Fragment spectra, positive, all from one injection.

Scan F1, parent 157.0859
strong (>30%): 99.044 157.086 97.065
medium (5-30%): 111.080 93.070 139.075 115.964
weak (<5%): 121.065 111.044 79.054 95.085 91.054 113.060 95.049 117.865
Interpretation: Ion formula C8H13O3+; adduct and structure open. A better scan would help confirm this. Confidence 0.98. RT 1.1 min.
Peak formulas, by exact mass: 157.086 precursor | 139.075 C8H11O2+ (loss of H2O) | 121.065 C8H9O+ (loss of 2 H2O) | 111.080 C7H11O+ (loss of CH2O2) | 111.044 C6H7O2+ (loss of C2H6O) | 99.044 C5H7O2+ (loss of C3H6O) | 97.065 C6H9O+ (loss of C2H4O2) | 93.070 C7H9+ (loss of CH2O2 + H2O)

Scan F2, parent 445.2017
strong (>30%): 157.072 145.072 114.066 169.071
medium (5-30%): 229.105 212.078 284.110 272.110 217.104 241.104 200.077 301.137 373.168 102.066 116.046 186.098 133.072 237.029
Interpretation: Low-mass fragments fit 114.066 C4H8N3O+, 102.066 C3H8N3O+. Ranked ion formulas (unconfirmed): C21H29N6O3S+ (score 0.21, explains 100%). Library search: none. RT 1.1 min.

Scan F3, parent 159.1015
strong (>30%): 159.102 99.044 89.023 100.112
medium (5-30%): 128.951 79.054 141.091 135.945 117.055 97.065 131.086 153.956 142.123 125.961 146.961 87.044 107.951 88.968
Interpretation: Ion C8H15O3+, likely [M+H]+ of C8H14O3; structure open. Confidence 0.89. RT 1.2 min.
Peak formulas, by exact mass: 159.102 precursor | 141.091 C8H13O2+ (loss of H2O) | 117.055 C5H9O3+ (loss of C3H6) | 99.044 C5H7O2+ (loss of C3H8O) | 97.065 C6H9O+ (loss of C2H6O2) | 89.023 C3H5O3+ (loss of C5H10) | 87.044 C4H7O2+ (loss of C4H8O) | 79.054 C6H7+ (loss of C2H8O3)

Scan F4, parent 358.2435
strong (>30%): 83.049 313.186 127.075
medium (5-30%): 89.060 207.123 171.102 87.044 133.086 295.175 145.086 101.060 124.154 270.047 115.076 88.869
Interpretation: Ion formula probably C15H36NO8+. Confidence 0.51. RT 1.2 min.
Peak formulas, by exact mass: 313.186 C13H29O8+ (loss of C2H7N) | 295.175 C13H27O7+ (loss of C2H9NO) | 171.102 C9H15O3+ (loss of C6H21NO5) | 145.086 C7H13O3+ | 133.086 C6H13O3+ | 127.075 C7H11O2+ | 115.076 C6H11O2+ | 101.060 C5H9O2+ | 89.060 C4H9O2+ | 87.044 C4H7O2+ | 83.049 C5H7O+

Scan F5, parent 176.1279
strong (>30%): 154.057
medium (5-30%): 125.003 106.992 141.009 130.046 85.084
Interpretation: Ion formula C8H18NO3+; adduct and structure open. A better scan would help confirm this. RT 1.3 min.

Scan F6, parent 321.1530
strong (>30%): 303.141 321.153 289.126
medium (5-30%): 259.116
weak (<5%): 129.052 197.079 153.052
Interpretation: Ion formula probably C14H25O8+. A better scan would help confirm this. RT 1.4 min.

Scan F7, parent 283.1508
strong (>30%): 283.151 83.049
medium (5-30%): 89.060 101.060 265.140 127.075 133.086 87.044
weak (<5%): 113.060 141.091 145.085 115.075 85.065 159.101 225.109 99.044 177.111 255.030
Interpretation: Ion formula probably C13H24NaO5+. Confidence 0.56. RT 1.4 min.
Peak formulas, by exact mass: 283.151 precursor | 265.140 C13H22NaO4+ (loss of H2O) | 225.109 C10H18NaO4+ (loss of C3H6O) | 159.101 C8H15O3+ (loss of C5H9NaO2) | 145.085 C7H13O3+ (loss of C6H11NaO2) | 141.091 C8H13O2+ (loss of C5H11NaO3) | 133.086 C6H13O3+ (loss of C7H11NaO2) | 127.075 C7H11O2+ (loss of C6H13NaO3) | 115.075 C6H11O2+ (loss of C7H13NaO3) | 113.060 C6H9O2+ (loss of C7H15NaO3) | 101.060 C5H9O2+ (loss of C8H15NaO3) | 99.044 C5H7O2+ (loss of C8H17NaO3) | 89.060 C4H9O2+ (loss of C9H15NaO3) | 87.044 C4H7O2+ (loss of C9H17NaO3) | 85.065 C5H9O+ (loss of C8H15NaO4) | 83.049 C5H7O+

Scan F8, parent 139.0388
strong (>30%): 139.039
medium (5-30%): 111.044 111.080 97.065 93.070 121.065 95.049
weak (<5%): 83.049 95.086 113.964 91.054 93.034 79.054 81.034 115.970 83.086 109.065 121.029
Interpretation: Ion formula C7H7O3+; adduct and structure open. RT 1.5 min.

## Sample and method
Organism listed for the study: Homo sapiens
MS platform: Q Exactive
Study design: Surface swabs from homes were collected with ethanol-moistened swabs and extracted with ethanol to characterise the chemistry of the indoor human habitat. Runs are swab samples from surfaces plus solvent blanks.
Material: surface swab
Extract: ethanol
Setting: house
Title: Homechem LCMS data
Tags: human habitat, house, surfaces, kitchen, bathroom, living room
